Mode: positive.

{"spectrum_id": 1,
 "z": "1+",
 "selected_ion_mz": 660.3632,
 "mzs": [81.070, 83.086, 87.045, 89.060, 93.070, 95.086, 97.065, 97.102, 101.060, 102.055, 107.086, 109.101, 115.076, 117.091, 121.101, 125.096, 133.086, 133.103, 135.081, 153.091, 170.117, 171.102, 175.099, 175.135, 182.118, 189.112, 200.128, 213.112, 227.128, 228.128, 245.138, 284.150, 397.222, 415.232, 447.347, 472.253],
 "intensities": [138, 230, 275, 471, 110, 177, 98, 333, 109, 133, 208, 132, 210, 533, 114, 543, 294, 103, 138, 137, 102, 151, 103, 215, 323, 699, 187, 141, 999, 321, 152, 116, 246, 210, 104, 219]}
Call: By mass alone: 121.101 C9H13+, 117.091 C6H13O2+, 115.076 C6H11O2+, 109.101 C8H13+, 107.086 C8H11+, 102.055 C4H8NO2+, 101.060 C5H9O2+, 97.102 C7H13+, 97.065 C6H9O+, 95.086 C7H11+, 93.070 C7H9+, 89.060 C4H9O2+, 87.045 C4H7O2+, 83.086 C6H11+, 81.070 C6H9+. Often a marker: 89.060 (polyethylene glycol unit); isomers are possible. No formula scored well. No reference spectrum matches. tR 4.6 min.

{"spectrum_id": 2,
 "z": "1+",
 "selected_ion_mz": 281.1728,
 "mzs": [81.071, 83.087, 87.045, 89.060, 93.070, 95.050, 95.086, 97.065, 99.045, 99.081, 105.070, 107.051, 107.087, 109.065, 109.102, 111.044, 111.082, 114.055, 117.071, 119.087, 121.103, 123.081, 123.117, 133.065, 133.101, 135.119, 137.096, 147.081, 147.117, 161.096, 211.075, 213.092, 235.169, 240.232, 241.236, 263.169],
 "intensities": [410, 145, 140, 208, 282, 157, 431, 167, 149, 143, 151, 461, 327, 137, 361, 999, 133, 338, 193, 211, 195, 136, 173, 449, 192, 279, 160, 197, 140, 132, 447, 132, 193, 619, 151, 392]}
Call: C16H25O4+; most likely C16H24O4 as [M+H]+. No structure assigned. tR 4.3 min.
Candidates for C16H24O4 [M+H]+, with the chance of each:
  CC1CCCC=CC2CC(O)CC2C(O)C=CC(=O)O1, p=0.14
  10-(4-hydroxyphenoxy)decanoic acid, O=C(O)CCCCCCCCCOc1ccc(O)cc1, p=0.04
  something else, p=0.82
Peak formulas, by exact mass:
  235.169 C15H23O2+
  161.096 C11H13O+
  147.117 C11H15+
  147.081 C10H11O+
  137.096 C9H13O+
  133.065 C9H9O+
  123.117 C9H15+
  123.081 C8H11O+
  111.044 C6H7O2+
  109.102 C8H13+
  109.065 C7H9O+
  105.070 C8H9+
  99.081 C6H11O+
  99.045 C5H7O2+
  97.065 C6H9O+
  95.086 C7H11+
  95.050 C6H7O+
  93.070 C7H9+
  87.045 C4H7O2+
  81.071 C6H9+

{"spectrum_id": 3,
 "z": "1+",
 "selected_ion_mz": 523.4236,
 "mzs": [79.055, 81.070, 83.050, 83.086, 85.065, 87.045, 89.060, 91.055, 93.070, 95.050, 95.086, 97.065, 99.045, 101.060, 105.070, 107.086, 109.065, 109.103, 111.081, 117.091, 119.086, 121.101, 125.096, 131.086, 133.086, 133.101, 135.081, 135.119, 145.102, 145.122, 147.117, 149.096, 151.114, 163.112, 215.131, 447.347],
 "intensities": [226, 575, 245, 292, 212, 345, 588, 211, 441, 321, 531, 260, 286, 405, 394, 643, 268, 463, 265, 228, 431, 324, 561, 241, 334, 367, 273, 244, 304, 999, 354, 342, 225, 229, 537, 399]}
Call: By mass alone: 147.117 C11H15+, 145.102 C11H13+, 131.086 C10H11+, 121.101 C9H13+, 119.086 C9H11+, 117.091 C6H13O2+, 111.081 C7H11O+, 109.065 C7H9O+, 107.086 C8H11+, 105.070 C8H9+, 101.060 C5H9O2+, 99.045 C5H7O2+, 97.065 C6H9O+, 95.086 C7H11+, 95.050 C6H7O+, 93.070 C7H9+, 91.055 C7H7+, 89.060 C4H9O2+, 87.045 C4H7O2+, 85.065 C5H9O+, 83.086 C6H11+, 83.050 C5H7O+, 81.070 C6H9+, 79.055 C6H7+. Often a marker: 91.055 (benzyl or tropylium), 89.060 (polyethylene glycol unit); isomers are possible. No formula scored well. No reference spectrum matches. tR 4.5 min.

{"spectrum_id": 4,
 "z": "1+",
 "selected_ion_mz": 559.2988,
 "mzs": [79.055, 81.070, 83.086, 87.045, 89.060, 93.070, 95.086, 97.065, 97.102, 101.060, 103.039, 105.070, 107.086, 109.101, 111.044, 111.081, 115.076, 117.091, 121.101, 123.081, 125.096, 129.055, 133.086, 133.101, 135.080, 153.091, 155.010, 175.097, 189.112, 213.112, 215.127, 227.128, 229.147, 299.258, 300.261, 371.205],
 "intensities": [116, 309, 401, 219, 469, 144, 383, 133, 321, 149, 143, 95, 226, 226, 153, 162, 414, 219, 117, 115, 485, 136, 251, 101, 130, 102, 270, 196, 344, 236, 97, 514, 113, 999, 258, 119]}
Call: By mass alone: 129.055 C6H9O3+, 123.081 C8H11O+, 121.101 C9H13+, 117.091 C6H13O2+, 115.076 C6H11O2+, 111.081 C7H11O+, 111.044 C6H7O2+, 109.101 C8H13+, 107.086 C8H11+, 105.070 C8H9+, 103.039 C4H7O3+, 101.060 C5H9O2+, 97.102 C7H13+, 97.065 C6H9O+, 95.086 C7H11+, 93.070 C7H9+, 89.060 C4H9O2+, 87.045 C4H7O2+, 83.086 C6H11+, 81.070 C6H9+, 79.055 C6H7+. Often a marker: 89.060 (polyethylene glycol unit); isomers are possible. No formula scored well. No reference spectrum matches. tR 4.9 min.

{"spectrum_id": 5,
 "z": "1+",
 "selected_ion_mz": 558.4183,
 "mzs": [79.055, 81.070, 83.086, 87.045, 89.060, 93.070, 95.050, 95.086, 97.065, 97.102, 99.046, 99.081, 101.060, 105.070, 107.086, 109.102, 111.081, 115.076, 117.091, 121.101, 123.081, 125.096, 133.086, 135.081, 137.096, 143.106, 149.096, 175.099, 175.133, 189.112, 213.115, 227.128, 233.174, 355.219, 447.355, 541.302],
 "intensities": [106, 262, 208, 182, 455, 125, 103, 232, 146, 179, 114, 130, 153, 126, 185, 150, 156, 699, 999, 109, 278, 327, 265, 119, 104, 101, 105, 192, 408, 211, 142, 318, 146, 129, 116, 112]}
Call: Tentative composition C27H60NO10+. A better scan would help confirm this. tR 4.5 min.
Candidates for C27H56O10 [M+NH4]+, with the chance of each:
  PPG (9), CC(O)COC(C)COC(C)COC(C)COC(C)COC(C)COC(C)COC(C)COC(C)CO, p=0.16
  something else, p=0.84
Peak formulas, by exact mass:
  233.174 C12H25O4+
  227.128 C12H19O4+
  213.115 C14H15NO+•
  189.112 C9H17O4+
  175.133 C9H19O3+
  175.099 C11H13NO+•
  149.096 C10H13O+
  143.106 C8H15O2+
  137.096 C9H13O+
  135.081 C9H11O+
  125.096 C8H13O+
  123.081 C8H11O+
  121.101 C9H13+
  117.091 C6H13O2+
  115.076 C6H11O2+
  111.081 C7H11O+
  109.102 C8H13+
  107.086 C8H11+
  105.070 C8H9+
  101.060 C5H9O2+
  99.081 C6H11O+
  97.102 C7H13+
  97.065 C6H9O+
  95.086 C7H11+
  95.050 C6H7O+
  93.070 C7H9+
  89.060 C4H9O2+
  87.045 C4H7O2+
  83.086 C6H11+
  81.070 C6H9+
  79.055 C6H7+

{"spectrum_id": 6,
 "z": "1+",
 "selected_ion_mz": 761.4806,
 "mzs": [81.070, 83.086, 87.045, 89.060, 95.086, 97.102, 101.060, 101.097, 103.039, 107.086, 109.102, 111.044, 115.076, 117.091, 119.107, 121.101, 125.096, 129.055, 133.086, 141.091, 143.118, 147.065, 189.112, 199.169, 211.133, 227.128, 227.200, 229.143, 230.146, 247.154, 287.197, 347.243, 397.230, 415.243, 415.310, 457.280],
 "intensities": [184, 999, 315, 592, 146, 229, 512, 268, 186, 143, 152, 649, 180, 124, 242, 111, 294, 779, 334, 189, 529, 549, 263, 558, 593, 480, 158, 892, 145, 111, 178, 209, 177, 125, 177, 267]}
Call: By mass alone: 121.101 C9H13+, 119.107 C6H15O2+, 117.091 C6H13O2+, 115.076 C6H11O2+, 111.044 C6H7O2+, 109.102 C8H13+, 107.086 C8H11+, 103.039 C4H7O3+, 101.097 C6H13O+, 101.060 C5H9O2+, 97.102 C7H13+, 95.086 C7H11+, 89.060 C4H9O2+, 87.045 C4H7O2+, 83.086 C6H11+, 81.070 C6H9+. Often a marker: 89.060 (polyethylene glycol unit); isomers are possible. No formula scored well. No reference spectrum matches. tR 5.1 min.

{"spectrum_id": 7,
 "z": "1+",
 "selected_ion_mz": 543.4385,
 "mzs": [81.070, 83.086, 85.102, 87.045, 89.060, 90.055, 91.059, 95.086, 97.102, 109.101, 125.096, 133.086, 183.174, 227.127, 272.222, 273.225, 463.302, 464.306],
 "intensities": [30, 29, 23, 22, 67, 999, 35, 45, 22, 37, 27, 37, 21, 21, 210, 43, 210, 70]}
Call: Tentative composition C30H59N2O6+. This ion alone may not settle the call. tR 5.2 min.
Peak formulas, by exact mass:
  272.222 C15H30NO3+
  95.086 C7H11+
  90.055 C3H8NO2+

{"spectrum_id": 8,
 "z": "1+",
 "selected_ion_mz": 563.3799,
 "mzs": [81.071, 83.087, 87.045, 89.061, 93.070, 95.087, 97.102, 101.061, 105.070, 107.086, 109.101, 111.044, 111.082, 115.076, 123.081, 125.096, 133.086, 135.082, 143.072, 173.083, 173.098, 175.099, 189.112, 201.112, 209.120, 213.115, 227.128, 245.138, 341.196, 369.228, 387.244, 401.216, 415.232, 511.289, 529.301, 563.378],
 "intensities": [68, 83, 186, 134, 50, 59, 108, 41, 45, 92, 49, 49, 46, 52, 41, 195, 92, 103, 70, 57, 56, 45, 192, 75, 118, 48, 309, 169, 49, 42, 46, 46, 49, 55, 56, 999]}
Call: By mass alone: 123.081 C8H11O+, 115.076 C6H11O2+, 111.044 C6H7O2+, 109.101 C8H13+, 107.086 C8H11+, 105.070 C8H9+, 97.102 C7H13+, 93.070 C7H9+, 87.045 C4H7O2+. No formula scored well. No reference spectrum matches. tR 4.5 min.

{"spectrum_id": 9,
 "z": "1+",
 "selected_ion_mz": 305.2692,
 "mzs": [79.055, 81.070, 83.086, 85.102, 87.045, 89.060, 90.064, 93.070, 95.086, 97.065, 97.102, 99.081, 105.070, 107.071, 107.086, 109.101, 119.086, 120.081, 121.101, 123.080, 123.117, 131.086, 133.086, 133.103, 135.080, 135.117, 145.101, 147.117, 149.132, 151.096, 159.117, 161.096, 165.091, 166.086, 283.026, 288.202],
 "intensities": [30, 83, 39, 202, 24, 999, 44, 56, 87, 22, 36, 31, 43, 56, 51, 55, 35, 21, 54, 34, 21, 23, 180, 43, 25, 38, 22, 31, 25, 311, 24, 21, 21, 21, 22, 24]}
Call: [M+H]+ of C17H36O4; a weak lead is 2-[2-(2-undecoxyethoxy)ethoxy]ethanol, CCCCCCCCCCCOCCOCCOCCO or something close to it. Class: Organooxygen compounds. tR 5.1 min.
Candidates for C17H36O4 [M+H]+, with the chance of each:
  2-[2-(2-undecoxyethoxy)ethoxy]ethanol, CCCCCCCCCCCOCCOCCOCCO, p=0.68
  2-[2-[2-(8-methyldecoxy)ethoxy]ethoxy]ethanol, CCC(C)CCCCCCCOCCOCCOCCO, p=0.03
  something else, p=0.29
Peak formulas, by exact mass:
  151.096 C6H15O4+
  121.101 C9H13+
  109.101 C8H13+
  107.086 C8H11+
  107.071 C4H11O3+
  105.070 C8H9+
  95.086 C7H11+
  93.070 C7H9+
  85.102 C6H13+
  81.070 C6H9+

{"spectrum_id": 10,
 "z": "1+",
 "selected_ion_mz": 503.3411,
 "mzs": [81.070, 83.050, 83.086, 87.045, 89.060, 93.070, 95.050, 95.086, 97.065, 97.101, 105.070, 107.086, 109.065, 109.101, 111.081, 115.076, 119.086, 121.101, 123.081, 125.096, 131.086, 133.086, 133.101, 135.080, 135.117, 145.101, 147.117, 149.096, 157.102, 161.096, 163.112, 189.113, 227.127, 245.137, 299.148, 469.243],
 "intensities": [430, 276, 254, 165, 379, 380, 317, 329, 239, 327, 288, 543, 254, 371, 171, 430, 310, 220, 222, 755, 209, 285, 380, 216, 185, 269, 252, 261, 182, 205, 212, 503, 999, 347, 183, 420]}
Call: By mass alone: 157.102 C12H13+, 147.117 C11H15+, 145.101 C11H13+, 135.117 C10H15+, 131.086 C10H11+, 123.081 C8H11O+, 121.101 C9H13+, 119.086 C9H11+, 115.076 C6H11O2+, 111.081 C7H11O+, 109.101 C8H13+, 109.065 C7H9O+, 107.086 C8H11+, 105.070 C8H9+, 97.101 C7H13+, 97.065 C6H9O+, 95.086 C7H11+, 95.050 C6H7O+, 93.070 C7H9+, 89.060 C4H9O2+, 87.045 C4H7O2+, 83.086 C6H11+, 83.050 C5H7O+, 81.070 C6H9+. Often a marker: 89.060 (polyethylene glycol unit); isomers are possible. Tentative formulas, best first: C27H51O6S+ (score 0.10, explains 95%). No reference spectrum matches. tR 4.3 min.

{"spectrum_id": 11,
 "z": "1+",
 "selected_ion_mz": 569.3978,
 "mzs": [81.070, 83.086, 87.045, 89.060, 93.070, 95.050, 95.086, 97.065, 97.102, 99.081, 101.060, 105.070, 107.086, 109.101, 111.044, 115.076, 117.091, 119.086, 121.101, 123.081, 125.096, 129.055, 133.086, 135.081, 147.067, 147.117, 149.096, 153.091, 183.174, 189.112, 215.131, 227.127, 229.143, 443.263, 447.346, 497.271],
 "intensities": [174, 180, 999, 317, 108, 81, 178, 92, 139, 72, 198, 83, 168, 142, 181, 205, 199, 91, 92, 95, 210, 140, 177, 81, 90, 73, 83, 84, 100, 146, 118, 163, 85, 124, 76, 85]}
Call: By mass alone: 147.117 C11H15+, 147.067 C7H7N4+, 123.081 C8H11O+, 121.101 C9H13+, 119.086 C9H11+, 117.091 C6H13O2+, 115.076 C6H11O2+, 111.044 C6H7O2+, 109.101 C8H13+, 107.086 C8H11+, 105.070 C8H9+, 101.060 C5H9O2+, 99.081 C6H11O+, 97.102 C7H13+, 97.065 C6H9O+, 95.086 C7H11+, 95.050 C6H7O+, 93.070 C7H9+, 89.060 C4H9O2+, 87.045 C4H7O2+, 83.086 C6H11+, 81.070 C6H9+. Often a marker: 89.060 (polyethylene glycol unit); isomers are possible. No formula scored well. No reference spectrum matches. tR 4.9 min.

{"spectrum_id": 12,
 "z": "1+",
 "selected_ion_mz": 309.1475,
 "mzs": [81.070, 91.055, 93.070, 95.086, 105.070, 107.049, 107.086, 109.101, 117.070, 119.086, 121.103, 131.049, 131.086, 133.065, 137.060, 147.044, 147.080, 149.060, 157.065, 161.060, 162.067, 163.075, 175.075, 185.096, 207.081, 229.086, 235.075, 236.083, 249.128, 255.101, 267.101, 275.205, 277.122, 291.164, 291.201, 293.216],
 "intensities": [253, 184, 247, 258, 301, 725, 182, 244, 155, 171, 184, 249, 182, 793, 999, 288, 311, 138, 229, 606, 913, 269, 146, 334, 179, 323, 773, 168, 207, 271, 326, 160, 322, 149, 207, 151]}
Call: Precursor loses CH4O to 277.122, C3H6 to 267.101, C2H4O2 to 249.128. Tentative formulas, best first: C20H21O3+ (score 0.65, explains 96%); C12H25N2O5S+ (score 0.12, explains 91%). If C20H21O3+: fragment formulas: 277.122 C19H17O2+, 267.101 C17H15O3+, 255.101 C16H15O3+, 249.128 C18H17O+, 235.075 C16H11O2+, 229.086 C14H13O3+, 207.081 C15H11O+, 185.096 C13H13O+, 175.075 C11H11O2+, 161.060 C10H9O2+, 157.065 C11H9O+, 149.060 C9H9O2+, 147.080 C10H11O+, 147.044 C9H7O2+, 137.060 C8H9O2+, 133.065 C9H9O+, 131.086 C10H11+, 131.049 C9H7O+, 119.086 C9H11+, 117.070 C9H9+, 109.101 C8H13+, 107.086 C8H11+, 107.049 C7H7O+, 105.070 C8H9+, 95.086 C7H11+, 93.070 C7H9+, 91.055 C7H7+, 81.070 C6H9+. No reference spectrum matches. tR 4.6 min.

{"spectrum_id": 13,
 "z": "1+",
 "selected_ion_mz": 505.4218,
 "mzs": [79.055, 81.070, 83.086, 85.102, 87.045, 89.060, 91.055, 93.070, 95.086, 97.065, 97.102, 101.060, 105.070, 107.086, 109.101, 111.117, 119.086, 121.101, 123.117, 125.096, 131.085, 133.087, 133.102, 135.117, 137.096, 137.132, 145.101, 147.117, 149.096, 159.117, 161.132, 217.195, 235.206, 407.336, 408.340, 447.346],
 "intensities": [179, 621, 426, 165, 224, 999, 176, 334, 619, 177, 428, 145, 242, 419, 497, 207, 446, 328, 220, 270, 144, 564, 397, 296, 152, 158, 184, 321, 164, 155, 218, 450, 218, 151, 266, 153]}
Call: By mass alone: 161.132 C12H17+, 159.117 C12H15+, 147.117 C11H15+, 145.101 C11H13+, 137.132 C10H17+, 135.117 C10H15+, 131.085 C10H11+, 123.117 C9H15+, 121.101 C9H13+, 119.086 C9H11+, 111.117 C8H15+, 109.101 C8H13+, 107.086 C8H11+, 105.070 C8H9+, 101.060 C5H9O2+, 97.102 C7H13+, 97.065 C6H9O+, 95.086 C7H11+, 93.070 C7H9+, 91.055 C7H7+, 89.060 C4H9O2+, 87.045 C4H7O2+, 85.102 C6H13+, 83.086 C6H11+, 81.070 C6H9+, 79.055 C6H7+. Often a marker: 91.055 (benzyl or tropylium), 89.060 (polyethylene glycol unit); isomers are possible. No formula scored well. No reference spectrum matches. tR 5.2 min.

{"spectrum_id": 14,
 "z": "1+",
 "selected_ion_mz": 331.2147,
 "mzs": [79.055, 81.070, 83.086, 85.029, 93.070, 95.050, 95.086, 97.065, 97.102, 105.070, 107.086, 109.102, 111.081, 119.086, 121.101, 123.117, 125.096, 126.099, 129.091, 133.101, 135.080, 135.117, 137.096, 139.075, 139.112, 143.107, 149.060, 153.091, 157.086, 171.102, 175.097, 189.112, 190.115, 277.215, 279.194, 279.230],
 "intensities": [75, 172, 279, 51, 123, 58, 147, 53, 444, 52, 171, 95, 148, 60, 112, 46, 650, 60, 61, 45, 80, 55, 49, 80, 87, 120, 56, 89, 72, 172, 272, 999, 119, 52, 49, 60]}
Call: By mass alone: 135.117 C10H15+, 121.101 C9H13+, 119.086 C9H11+, 111.081 C7H11O+, 109.102 C8H13+, 107.086 C8H11+, 105.070 C8H9+, 97.102 C7H13+, 97.065 C6H9O+, 95.086 C7H11+, 95.050 C6H7O+, 93.070 C7H9+, 85.029 C4H5O2+, 83.086 C6H11+, 81.070 C6H9+, 79.055 C6H7+. No formula scored well. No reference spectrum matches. tR 4.5 min.

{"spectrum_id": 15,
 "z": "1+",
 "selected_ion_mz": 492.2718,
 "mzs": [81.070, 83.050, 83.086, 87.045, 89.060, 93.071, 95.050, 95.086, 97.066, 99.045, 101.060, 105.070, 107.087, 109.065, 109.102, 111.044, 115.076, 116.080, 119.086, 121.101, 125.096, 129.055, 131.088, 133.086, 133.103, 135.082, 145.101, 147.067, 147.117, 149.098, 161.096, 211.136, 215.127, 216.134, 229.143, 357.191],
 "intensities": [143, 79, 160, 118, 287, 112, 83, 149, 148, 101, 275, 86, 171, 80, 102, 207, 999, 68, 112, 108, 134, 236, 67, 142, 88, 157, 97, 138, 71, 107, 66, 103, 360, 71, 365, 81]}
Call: By mass alone: 147.117 C11H15+, 145.101 C11H13+, 121.101 C9H13+, 119.086 C9H11+, 115.076 C6H11O2+, 111.044 C6H7O2+, 109.102 C8H13+, 109.065 C7H9O+, 105.070 C8H9+, 101.060 C5H9O2+, 99.045 C5H7O2+, 95.086 C7H11+, 95.050 C6H7O+, 89.060 C4H9O2+, 87.045 C4H7O2+, 83.086 C6H11+, 83.050 C5H7O+, 81.070 C6H9+. Often a marker: 89.060 (polyethylene glycol unit); isomers are possible. No formula scored well. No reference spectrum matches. tR 4.5 min.

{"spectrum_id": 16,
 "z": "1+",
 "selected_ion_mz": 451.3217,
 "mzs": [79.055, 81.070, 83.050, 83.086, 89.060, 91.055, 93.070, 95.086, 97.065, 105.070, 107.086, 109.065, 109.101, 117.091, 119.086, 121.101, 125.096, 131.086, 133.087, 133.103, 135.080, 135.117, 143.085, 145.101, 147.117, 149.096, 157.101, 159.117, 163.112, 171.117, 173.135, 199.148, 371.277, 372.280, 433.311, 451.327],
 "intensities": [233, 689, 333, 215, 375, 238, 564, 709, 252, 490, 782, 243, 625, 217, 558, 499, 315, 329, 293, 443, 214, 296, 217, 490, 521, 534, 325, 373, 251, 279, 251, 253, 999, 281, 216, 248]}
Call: Tentative composition C30H43O3+. This ion alone may not settle the call. tR 5.0 min.
Peak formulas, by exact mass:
  433.311 C30H41O2+
  199.148 C15H19+
  171.117 C13H15+
  163.112 C11H15O+
  159.117 C12H15+
  157.101 C12H13+
  149.096 C10H13O+
  147.117 C11H15+
  145.101 C11H13+
  143.085 C11H11+
  135.117 C10H15+
  135.080 C9H11O+
  131.086 C10H11+
  125.096 C8H13O+
  121.101 C9H13+
  119.086 C9H11+
  117.091 C6H13O2+
  109.101 C8H13+
  109.065 C7H9O+
  107.086 C8H11+
  105.070 C8H9+
  97.065 C6H9O+
  95.086 C7H11+
  93.070 C7H9+
  91.055 C7H7+
  83.086 C6H11+
  83.050 C5H7O+
  81.070 C6H9+
  79.055 C6H7+

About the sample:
Sample origin: Homo sapiens
Mass spectrometer: Q Exactive
Study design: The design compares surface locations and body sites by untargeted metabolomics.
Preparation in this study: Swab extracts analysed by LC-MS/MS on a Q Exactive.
This injection: material: skin swab; area: right
Project: MS Human habitat Group 3
Repository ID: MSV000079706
